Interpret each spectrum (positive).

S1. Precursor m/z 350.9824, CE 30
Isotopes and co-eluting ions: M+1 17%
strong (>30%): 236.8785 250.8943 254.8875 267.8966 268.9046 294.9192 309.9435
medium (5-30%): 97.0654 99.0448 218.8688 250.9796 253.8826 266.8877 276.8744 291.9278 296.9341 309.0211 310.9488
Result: Reads as inorganic or metal-containing ion. RT 10.2 min.

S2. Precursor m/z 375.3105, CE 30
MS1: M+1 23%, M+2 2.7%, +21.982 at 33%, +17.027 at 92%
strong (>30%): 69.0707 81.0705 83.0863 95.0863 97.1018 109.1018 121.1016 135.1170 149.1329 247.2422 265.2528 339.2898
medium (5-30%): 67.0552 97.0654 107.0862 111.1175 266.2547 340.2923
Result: Probably MG 18:0;O, C21H42O5, as [M+H]+. RT 10.5 min.
Peak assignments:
- 339.2898 = C21H39O3+ (loss of 2 H2O)
- 265.2528 = C18H33O+
- 247.2422 = C18H31+
- 149.1329 = C11H17+
- 135.1170 = C10H15+
- 121.1016 = C9H13+
- 111.1175 = C8H15+
- 109.1018 = C8H13+
- 107.0862 = C8H11+
- 97.1018 = C7H13+
- 97.0654 = C6H9O+
- 95.0863 = C7H11+
- 83.0863 = C6H11+
- 81.0705 = C6H9+
- 69.0707 = C5H9+
- 67.0552 = C5H7+

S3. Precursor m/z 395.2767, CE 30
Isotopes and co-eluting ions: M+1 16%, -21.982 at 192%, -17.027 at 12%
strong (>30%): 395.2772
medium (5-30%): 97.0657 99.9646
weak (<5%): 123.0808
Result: Ion C21H40NaO5+, likely [M+Na]+ of C21H40O5; structure open. Another ion of the same compound would help confirm this. RT 10.3 min.
Peak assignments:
- 395.2772 = C21H40NaO5+ precursor
- 123.0808 = C8H11O+
- 97.0657 = C6H9O+

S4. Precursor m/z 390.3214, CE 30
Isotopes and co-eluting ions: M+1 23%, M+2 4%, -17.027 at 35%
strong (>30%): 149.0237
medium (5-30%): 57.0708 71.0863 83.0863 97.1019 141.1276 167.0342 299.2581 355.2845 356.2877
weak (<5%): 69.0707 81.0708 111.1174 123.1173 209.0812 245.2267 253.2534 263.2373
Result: Ion C21H44NO5+, likely [M+NH4]+ of C21H40O5; structure open. RT 10.3 min.

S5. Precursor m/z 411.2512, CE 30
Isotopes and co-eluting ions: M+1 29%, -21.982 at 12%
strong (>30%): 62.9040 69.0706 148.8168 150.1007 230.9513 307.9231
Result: Tentative composition C21H40KO5+. Another ion of the same compound would help confirm this. Some main peaks are unassigned, so the spectrum may be mixed. RT 10.4 min.

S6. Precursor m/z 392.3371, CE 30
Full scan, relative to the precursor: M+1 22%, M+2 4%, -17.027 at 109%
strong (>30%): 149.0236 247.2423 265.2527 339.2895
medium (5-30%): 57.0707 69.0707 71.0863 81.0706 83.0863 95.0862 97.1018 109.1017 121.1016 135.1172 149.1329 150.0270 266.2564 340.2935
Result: Ion formula C21H46NO5+; adduct and structure open. Class: Fatty Acyls. RT 10.5 min.
Peak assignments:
- 339.2895 = C21H39O3+ (loss of 2 H2O + NH3)
- 265.2527 = C18H33O+
- 247.2423 = C18H31+
- 149.1329 = C11H17+
- 135.1172 = C10H15+
- 121.1016 = C9H13+
- 109.1017 = C8H13+
- 97.1018 = C7H13+
- 95.0862 = C7H11+
- 83.0863 = C6H11+
- 81.0706 = C6H9+
- 71.0863 = C5H11+
- 69.0707 = C5H9+
- 57.0707 = C4H9+

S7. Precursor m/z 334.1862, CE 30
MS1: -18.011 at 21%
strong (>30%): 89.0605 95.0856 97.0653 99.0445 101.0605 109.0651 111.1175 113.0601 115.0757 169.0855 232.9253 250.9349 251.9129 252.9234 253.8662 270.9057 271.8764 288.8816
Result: No formula scored well. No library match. RT 10.3 min.

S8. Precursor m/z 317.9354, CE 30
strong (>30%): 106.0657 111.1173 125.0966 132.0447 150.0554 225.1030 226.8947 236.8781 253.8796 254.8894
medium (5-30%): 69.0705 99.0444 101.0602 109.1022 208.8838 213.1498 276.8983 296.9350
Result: No formula scored well. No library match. The spectrum may be mixed. RT 10.3 min.

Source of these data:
Organism listed for the study: Reticulitermes speratus
MS platform: Q Exactive
Sample metadata: organism: Reticulitermes speratus; tissue: Queen food; isolate: QF_MT552
